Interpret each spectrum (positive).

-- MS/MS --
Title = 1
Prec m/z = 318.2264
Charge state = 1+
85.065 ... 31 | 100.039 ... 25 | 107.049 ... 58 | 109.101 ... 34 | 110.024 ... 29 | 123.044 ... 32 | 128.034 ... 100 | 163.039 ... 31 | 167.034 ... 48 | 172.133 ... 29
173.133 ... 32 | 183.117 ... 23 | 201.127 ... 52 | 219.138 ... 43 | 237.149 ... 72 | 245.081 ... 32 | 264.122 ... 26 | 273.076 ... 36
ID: Low-mass fragments fit 173.133 C13H17+, 110.024 C5H4NO2+, 109.101 C8H13+, 100.039 C4H6NO2+. tR 2.3 min.

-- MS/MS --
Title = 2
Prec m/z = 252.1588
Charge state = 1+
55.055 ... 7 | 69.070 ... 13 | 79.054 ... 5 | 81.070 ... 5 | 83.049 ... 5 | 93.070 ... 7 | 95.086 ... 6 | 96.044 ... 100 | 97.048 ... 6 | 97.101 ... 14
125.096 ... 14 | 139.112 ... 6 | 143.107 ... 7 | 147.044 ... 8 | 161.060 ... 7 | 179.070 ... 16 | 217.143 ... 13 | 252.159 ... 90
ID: Likely formula C14H21NO3 ([M+H]+, ion C14H22NO3+). tR 2.2 min.
Annotated peaks: 55.055: C4H7+; 69.070: C5H9+; 79.054: C6H7+; 81.070: C6H9+; 83.049: C5H7O+; 93.070: C7H9+; 95.086: C7H11+; 96.044: C5H6NO+; 97.101: C7H13+; 125.096: C8H13O+; 139.112: C9H15O+; 143.107: C8H15O2+; 179.070: C10H11O3+ (loss of C4H11N); 252.159: C14H22NO3+ (precursor)

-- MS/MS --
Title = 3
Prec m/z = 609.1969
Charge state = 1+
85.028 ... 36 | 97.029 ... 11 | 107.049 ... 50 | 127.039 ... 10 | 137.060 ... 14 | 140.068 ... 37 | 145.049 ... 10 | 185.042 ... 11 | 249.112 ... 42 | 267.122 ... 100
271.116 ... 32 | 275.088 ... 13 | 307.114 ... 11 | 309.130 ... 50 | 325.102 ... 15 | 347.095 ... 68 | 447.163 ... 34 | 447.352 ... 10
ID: Low-mass fragments fit 127.039 C6H7O3+, 85.028 C4H5O2+. tR 2.2 min.

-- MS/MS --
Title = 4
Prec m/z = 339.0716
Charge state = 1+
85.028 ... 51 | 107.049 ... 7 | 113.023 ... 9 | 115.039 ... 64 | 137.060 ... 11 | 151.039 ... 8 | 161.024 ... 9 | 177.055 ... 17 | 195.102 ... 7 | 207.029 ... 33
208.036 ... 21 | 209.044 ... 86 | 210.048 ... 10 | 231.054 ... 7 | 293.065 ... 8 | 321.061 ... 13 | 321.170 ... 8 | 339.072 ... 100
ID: Best ion formula, uncertain: C15H15O9+. tR 2.3 min.
Annotated peaks: 85.028: C4H5O2+; 107.049: C7H7O+; 113.023: C5H5O3+; 115.039: C5H7O3+; 137.060: C8H9O2+; 151.039: C8H7O3+; 161.024: C9H5O3+; 177.055: C10H9O3+; 207.029: C10H7O5+; 208.036: C10H8O5+•; 209.044: C10H9O5+; 293.065: C14H13O7+ (loss of CH2O2); 321.061: C15H13O8+ (loss of H2O); 339.072: C15H15O9+ (precursor)

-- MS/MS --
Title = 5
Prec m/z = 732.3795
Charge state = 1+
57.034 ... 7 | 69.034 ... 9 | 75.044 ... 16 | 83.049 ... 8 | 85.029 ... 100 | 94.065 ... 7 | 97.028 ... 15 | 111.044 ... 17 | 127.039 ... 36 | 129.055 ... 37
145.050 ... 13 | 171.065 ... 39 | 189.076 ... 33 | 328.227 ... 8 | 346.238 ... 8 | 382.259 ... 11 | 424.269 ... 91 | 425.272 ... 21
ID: Best ion formula, uncertain: C35H58NO15+. tR 2.3 min.
Annotated peaks: 57.034: C3H5O+; 69.034: C4H5O+; 75.044: C3H7O2+; 83.049: C5H7O+; 85.029: C4H5O2+; 94.065: C6H8N+; 97.028: C5H5O2+; 111.044: C6H7O2+; 127.039: C6H7O3+; 129.055: C6H9O3+; 145.050: C6H9O4+; 171.065: C8H11O4+; 189.076: C8H13O5+; 328.227: C21H30NO2+; 346.238: C21H32NO3+; 382.259: C21H36NO5+; 424.269: C23H38NO6+

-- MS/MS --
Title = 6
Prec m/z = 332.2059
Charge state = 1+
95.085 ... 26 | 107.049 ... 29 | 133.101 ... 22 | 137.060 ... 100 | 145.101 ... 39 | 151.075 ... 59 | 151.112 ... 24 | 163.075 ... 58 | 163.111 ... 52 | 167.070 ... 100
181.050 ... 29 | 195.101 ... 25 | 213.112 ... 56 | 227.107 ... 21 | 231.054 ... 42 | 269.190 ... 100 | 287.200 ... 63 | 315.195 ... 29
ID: Low-mass fragments fit 145.101 C11H13+, 133.101 C10H13+, 95.085 C7H11+. tR 2.2 min.

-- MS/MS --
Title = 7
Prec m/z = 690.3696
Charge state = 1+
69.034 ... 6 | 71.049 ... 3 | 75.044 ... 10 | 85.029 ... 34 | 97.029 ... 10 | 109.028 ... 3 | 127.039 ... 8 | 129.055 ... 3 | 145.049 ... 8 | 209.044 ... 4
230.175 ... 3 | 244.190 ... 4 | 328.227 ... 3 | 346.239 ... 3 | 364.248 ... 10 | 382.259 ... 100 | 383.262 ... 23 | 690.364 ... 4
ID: Tentative formulas, best first: C33H56NO14+ 0.20. Low-mass fragments fit 85.029 C4H5O2+, 75.044 C3H7O2+, 69.034 C4H5O+. tR 2.2 min.

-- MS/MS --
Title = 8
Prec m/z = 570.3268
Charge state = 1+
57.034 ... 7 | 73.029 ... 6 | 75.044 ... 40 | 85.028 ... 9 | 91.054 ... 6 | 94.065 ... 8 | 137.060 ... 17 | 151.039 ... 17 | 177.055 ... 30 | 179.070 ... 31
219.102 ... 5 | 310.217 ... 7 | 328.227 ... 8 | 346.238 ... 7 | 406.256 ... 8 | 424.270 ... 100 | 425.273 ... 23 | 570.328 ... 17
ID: Likely formula C29H47NO10 ([M+H]+, ion C29H48NO10+). A better scan would help confirm this. tR 2.3 min.
Annotated peaks: 57.034: C3H5O+; 73.029: C3H5O2+; 75.044: C3H7O2+; 85.028: C4H5O2+; 91.054: C7H7+; 94.065: C6H8N+; 137.060: C8H9O2+; 151.039: C8H7O3+; 177.055: C10H9O3+; 179.070: C10H11O3+; 219.102: C13H15O3+; 310.217: C21H28NO+; 328.227: C21H30NO2+; 346.238: C21H32NO3+; 424.270: C23H38NO6+; 570.328: C29H48NO10+ (precursor)

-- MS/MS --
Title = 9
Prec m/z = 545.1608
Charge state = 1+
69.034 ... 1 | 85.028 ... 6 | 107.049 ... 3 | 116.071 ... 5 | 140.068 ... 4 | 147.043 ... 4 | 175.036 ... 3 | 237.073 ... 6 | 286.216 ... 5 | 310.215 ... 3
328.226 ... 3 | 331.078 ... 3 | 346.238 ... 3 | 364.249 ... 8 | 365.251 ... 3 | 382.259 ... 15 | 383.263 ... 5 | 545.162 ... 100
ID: Low-mass fragments fit 116.071 C5H10NO2+, 85.028 C4H5O2+. tR 2.3 min.

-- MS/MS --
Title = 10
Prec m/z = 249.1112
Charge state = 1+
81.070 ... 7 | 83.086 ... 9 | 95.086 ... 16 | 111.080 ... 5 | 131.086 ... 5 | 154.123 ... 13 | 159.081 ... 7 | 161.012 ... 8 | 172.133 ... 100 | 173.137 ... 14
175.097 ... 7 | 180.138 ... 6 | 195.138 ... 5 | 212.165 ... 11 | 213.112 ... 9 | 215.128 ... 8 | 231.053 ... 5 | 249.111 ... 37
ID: Best ion formula, uncertain: C14H17O4+. A better scan would help confirm this. Much of the strong signal is not assigned to this ion. tR 2.2 min.

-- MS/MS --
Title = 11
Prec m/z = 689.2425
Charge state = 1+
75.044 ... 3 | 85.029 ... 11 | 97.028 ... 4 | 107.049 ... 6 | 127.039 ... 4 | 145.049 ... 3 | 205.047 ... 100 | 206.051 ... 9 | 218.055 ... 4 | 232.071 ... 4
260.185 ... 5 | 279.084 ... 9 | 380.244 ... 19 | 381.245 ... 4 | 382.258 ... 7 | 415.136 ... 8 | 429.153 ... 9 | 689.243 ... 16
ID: Best ion formula, uncertain: C32H42NaO15+. tR 2.3 min.
Annotated peaks: 85.029: C4H5O2+; 107.049: C7H7O+; 205.047: C9H10NaO4+; 279.084: C12H16NaO6+; 689.243: C32H42NaO15+ (precursor)

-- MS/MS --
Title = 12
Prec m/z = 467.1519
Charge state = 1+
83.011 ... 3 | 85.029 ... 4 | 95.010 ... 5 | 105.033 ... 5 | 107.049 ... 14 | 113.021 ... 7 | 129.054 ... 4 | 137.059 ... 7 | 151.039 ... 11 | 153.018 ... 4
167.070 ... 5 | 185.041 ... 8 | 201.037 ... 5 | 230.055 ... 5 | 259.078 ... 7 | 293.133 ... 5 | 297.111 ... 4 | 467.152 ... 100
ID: Likely formula C20H28O11 ([M+Na]+, ion C20H28NaO11+). A better scan would help confirm this. tR 2.3 min.
Annotated peaks: 83.011: C2H4NaO2+; 85.029: C4H5O2+; 95.010: C3H4NaO2+; 105.033: C7H5O+; 107.049: C7H7O+; 113.021: C3H6NaO3+; 129.054: C6H9O3+; 137.059: C8H9O2+; 151.039: C8H7O3+; 153.018: C7H5O4+; 167.070: C9H11O3+; 185.041: C6H10NaO5+; 201.037: C6H10NaO6+; 230.055: C11H11NaO4+•; 259.078: C9H16NaO7+; 467.152: C20H28NaO11+ (precursor)

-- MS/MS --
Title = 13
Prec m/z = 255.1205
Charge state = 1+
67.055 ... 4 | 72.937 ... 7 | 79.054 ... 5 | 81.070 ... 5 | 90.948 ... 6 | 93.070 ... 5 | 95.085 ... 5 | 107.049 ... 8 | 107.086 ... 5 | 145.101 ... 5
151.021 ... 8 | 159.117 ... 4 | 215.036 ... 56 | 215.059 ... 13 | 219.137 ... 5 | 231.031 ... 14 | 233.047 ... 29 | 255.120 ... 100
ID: Low-mass fragments fit 145.101 C11H13+, 95.085 C7H11+, 93.070 C7H9+, 81.070 C6H9+, 79.054 C6H7+, 67.055 C5H7+. tR 2.3 min.

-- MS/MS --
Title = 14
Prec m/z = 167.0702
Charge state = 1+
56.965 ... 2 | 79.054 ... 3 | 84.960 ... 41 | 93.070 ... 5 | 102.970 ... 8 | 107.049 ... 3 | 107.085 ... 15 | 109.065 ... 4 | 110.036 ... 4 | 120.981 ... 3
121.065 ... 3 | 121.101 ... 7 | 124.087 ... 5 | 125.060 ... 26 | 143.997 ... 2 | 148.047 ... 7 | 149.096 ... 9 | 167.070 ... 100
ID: Likely formula C9H10O3 ([M+H]+, ion C9H11O3+). tR 2.3 min.

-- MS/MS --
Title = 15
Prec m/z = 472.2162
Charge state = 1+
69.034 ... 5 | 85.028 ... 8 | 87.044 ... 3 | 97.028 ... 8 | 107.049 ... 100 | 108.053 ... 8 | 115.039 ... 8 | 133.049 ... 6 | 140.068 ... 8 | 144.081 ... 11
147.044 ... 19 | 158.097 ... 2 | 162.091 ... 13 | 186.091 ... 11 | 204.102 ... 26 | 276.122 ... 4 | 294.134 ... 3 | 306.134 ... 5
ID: Best ion formula, uncertain: C22H34NO10+. tR 2.3 min.
Annotated peaks: 69.034: C4H5O+; 85.028: C4H5O2+; 97.028: C5H5O2+; 107.049: C7H7O+; 115.039: C5H7O3+; 133.049: C5H9O4+; 144.081: C10H10N+; 147.044: C9H7O2+; 162.091: C10H12NO+; 186.091: C12H12NO+; 204.102: C12H14NO2+; 276.122: C15H18NO4+; 306.134: C16H20NO5+

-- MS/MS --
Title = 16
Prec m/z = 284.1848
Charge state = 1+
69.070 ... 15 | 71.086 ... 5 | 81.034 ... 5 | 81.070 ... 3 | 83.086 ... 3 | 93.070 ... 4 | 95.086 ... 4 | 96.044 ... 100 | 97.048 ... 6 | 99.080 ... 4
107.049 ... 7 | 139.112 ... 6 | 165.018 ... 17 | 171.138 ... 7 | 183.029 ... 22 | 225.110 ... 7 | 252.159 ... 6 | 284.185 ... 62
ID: Best ion formula, uncertain: C15H26NO4+. tR 2.3 min.
Annotated peaks: 69.070: C5H9+; 71.086: C5H11+; 81.034: C5H5O+; 93.070: C7H9+; 96.044: C5H6NO+; 99.080: C6H11O+; 107.049: C7H7O+; 139.112: C9H15O+; 171.138: C10H19O2+; 252.159: C14H22NO3+ (loss of CH4O); 284.185: C15H26NO4+ (precursor)

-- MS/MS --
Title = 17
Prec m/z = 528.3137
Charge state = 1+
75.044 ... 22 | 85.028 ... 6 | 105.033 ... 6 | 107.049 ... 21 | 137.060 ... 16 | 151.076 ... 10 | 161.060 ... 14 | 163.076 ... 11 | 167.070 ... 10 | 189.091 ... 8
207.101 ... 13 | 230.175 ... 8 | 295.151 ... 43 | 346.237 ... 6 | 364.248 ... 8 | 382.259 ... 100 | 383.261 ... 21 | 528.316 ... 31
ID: Likely formula C27H45NO9 ([M+H]+, ion C27H46NO9+). A better scan would help confirm this. tR 2.3 min.
Annotated peaks: 75.044: C3H7O2+; 85.028: C4H5O2+; 105.033: C7H5O+; 107.049: C7H7O+; 137.060: C8H9O2+; 151.076: C9H11O2+; 161.060: C10H9O2+; 163.076: C10H11O2+; 167.070: C9H11O3+; 189.091: C12H13O2+; 207.101: C12H15O3+; 230.175: C12H24NO3+; 346.237: C21H32NO3+; 364.248: C21H34NO4+; 382.259: C21H36NO5+; 528.316: C27H46NO9+ (precursor)

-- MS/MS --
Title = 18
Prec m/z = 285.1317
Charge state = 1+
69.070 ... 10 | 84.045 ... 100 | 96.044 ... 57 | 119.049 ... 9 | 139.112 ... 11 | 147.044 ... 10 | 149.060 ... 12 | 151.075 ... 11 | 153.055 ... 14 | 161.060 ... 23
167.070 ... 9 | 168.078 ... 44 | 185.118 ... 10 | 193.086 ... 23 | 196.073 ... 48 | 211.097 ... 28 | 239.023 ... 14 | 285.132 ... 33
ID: Low-mass fragments fit 84.045 C4H6NO+, 69.070 C5H9+. tR 2.2 min.

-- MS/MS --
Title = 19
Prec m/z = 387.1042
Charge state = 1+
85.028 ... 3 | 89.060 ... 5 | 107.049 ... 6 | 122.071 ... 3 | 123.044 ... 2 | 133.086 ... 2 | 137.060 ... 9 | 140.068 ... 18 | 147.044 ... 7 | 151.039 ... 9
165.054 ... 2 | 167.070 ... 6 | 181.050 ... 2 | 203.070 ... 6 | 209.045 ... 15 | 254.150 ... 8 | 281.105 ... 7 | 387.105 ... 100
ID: Best ion formula, uncertain: C18H20NaO8+. tR 2.2 min.
Annotated peaks: 85.028: C4H5O2+; 89.060: C4H9O2+; 107.049: C7H7O+; 123.044: C7H7O2+; 133.086: C6H13O3+; 137.060: C8H9O2+; 147.044: C9H7O2+; 151.039: C8H7O3+; 165.054: C9H9O3+; 167.070: C9H11O3+; 181.050: C9H9O4+; 203.070: C12H11O3+; 209.045: C10H9O5+; 387.105: C18H20NaO8+ (precursor)

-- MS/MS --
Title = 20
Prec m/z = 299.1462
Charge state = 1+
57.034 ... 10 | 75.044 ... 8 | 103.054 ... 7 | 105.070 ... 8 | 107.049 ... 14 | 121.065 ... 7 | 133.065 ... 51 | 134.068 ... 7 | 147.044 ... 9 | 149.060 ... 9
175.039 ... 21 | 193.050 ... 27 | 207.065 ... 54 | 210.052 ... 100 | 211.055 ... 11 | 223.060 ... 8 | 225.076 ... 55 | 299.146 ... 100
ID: Low-mass fragments fit 105.070 C8H9+, 103.054 C8H7+, 75.044 C3H7O2+, 57.034 C3H5O+. tR 2.3 min.

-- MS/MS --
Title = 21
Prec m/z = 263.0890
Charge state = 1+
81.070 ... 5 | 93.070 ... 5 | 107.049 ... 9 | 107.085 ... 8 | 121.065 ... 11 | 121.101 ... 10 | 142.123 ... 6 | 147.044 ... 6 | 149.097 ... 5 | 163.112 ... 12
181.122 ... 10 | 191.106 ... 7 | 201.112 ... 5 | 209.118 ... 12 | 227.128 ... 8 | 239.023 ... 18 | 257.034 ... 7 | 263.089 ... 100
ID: Best ion formula, uncertain: C12H16NaO5+. Another ion of the same compound would help confirm this. tR 2.2 min.
Annotated peaks: 81.070: C6H9+; 93.070: C7H9+; 107.049: C7H7O+; 107.085: C8H11+; 121.065: C8H9O+; 121.101: C9H13+; 147.044: C9H7O2+; 149.097: C10H13O+; 263.089: C12H16NaO5+ (precursor)

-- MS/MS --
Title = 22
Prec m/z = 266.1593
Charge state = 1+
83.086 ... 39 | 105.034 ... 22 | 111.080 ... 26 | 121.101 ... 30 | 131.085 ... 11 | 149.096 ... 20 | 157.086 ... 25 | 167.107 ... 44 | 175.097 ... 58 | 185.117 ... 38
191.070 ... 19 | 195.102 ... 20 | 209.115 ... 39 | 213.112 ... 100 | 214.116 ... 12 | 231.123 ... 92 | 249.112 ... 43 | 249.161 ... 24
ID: A weak lead: MG 8:1;O2, C11H20O6, [M+NH4]+. tR 2.2 min.
Annotated peaks: 83.086: C6H11+; 105.034: C7H5O+; 111.080: C7H11O+; 121.101: C9H13+; 131.085: C10H11+; 149.096: C10H13O+; 157.086: C8H13O3+; 167.107: C10H15O2+ (loss of CH9NO4); 175.097: C8H15O4+ (loss of C3H9NO2); 185.117: C10H17O3+ (loss of CH7NO3); 195.102: C11H15O3+ (loss of H9NO3); 213.112: C11H17O4+ (loss of 2 H2O + NH3); 231.123: C11H19O5+ (loss of H2O + NH3)

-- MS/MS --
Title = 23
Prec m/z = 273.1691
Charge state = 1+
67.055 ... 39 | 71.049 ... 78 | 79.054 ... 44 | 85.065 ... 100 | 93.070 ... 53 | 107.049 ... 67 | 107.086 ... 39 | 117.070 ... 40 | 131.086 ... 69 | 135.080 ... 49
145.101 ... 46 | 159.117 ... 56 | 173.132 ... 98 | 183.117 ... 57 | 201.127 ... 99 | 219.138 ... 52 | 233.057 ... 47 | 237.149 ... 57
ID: Likely formula C14H24O5 ([M+H]+, ion C14H25O5+). tR 2.3 min.
Annotated peaks: 67.055: C5H7+; 71.049: C4H7O+; 79.054: C6H7+; 85.065: C5H9O+; 93.070: C7H9+; 107.049: C7H7O+; 107.086: C8H11+; 117.070: C9H9+; 131.086: C10H11+; 135.080: C9H11O+; 145.101: C11H13+; 159.117: C12H15+; 173.132: C13H17+; 183.117: C14H15+ (loss of H10O5); 201.127: C14H17O+ (loss of H8O4); 219.138: C14H19O2+ (loss of 3 H2O); 237.149: C14H21O3+ (loss of 2 H2O)

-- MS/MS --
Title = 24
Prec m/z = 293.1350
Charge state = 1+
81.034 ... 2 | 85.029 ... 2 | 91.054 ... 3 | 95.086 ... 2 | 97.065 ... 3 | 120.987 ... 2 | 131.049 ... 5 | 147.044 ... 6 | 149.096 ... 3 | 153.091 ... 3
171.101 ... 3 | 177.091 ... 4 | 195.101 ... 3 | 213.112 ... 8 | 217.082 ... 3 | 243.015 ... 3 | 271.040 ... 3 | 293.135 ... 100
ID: Best ion formula, uncertain: C14H22NaO5+. tR 2.2 min.
Annotated peaks: 81.034: C5H5O+; 85.029: C4H5O2+; 91.054: C7H7+; 95.086: C7H11+; 97.065: C6H9O+; 131.049: C9H7O+; 147.044: C9H7O2+; 149.096: C10H13O+; 153.091: C9H13O2+; 171.101: C9H15O3+; 177.091: C11H13O2+; 195.101: C11H15O3+ (loss of C3H7NaO2); 213.112: C11H17O4+ (loss of C3H5NaO); 293.135: C14H22NaO5+ (precursor)
Ranked candidates for C14H22O5 [M+Na]+: 0.08 CCOC(=O)CCC1(C(=O)OCC)CCCCC1=O; 0.04 diethyl 5-oxocyclooctane-1,1-dicarboxylate, CCOC(=O)C1(C(=O)OCC)CCCC(=O)CCC1; 0.88 something else

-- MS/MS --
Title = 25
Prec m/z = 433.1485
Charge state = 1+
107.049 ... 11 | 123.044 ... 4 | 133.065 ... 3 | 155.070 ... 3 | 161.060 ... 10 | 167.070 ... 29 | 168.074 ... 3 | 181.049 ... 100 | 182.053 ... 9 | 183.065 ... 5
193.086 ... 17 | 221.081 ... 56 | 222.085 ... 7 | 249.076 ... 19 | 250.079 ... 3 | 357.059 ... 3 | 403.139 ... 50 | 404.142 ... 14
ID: Likely formula C22H24O9 ([M+H]+, ion C22H25O9+). tR 2.3 min.
Annotated peaks: 107.049: C7H7O+; 123.044: C7H7O2+; 161.060: C10H9O2+; 167.070: C9H11O3+; 181.049: C9H9O4+; 183.065: C9H11O4+; 193.086: C11H13O3+; 221.081: C12H13O4+; 249.076: C13H13O5+; 403.139: C21H23O8+ (loss of CH2O)
Ranked candidates for C22H24O9 [M+H]+: 0.18 C=C(C(=O)c1cc(OC)c(O)c(OC)c1)C(CO)C(=O)c1cc(OC)c(O)c(OC)c1; 0.09 COc1cc(C2OC(=O)C3C(c4cc(OC)c(O)c(OC)c4)OCC23)cc(OC)c1O (in silico); 0.73 something else

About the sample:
Sample origin: Mus musculus
MS platform: Q Exactive
Study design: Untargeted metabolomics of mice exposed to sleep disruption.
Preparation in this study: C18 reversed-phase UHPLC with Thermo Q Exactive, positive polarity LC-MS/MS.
Treatment: sleep disruption (group not specified)
Strain: C57BL/6N
Method: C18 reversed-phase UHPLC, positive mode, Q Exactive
Project: ONR MouseStudy
Accession: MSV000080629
